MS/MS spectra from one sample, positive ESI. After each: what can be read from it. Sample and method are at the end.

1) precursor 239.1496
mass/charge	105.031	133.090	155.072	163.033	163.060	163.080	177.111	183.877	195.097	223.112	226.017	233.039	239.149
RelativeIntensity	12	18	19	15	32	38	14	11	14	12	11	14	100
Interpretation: Tentative composition C10H23O6+. A better scan would help confirm this. Some main peaks are unassigned, so the spectrum may be mixed. Elutes at 1.8 min.

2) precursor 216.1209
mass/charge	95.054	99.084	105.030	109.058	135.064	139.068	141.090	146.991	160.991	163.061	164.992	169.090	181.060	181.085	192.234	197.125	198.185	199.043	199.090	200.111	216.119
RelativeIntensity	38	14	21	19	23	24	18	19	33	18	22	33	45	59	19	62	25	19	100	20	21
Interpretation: Tentative composition C10H18NO4+. A better scan would help confirm this. Some main peaks are unassigned, so the spectrum may be mixed. Elutes at 2.2 min.

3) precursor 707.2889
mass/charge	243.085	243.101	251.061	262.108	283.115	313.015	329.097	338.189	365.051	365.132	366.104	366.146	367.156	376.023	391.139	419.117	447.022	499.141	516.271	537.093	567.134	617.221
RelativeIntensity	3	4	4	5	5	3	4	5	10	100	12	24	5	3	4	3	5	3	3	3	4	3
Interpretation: Formula: undetermined. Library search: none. Elutes at 1.3 min.

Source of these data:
Source: Homo sapiens
Instrument: maXis
Study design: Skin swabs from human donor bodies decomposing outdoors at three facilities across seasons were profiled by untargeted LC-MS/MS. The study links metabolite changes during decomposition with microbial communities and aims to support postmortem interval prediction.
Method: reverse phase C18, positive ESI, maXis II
Material: skin swab
Clinical group: deceased
Treatment: decomposition of donor body outdoors
Extract: 80% methanol
Dataset: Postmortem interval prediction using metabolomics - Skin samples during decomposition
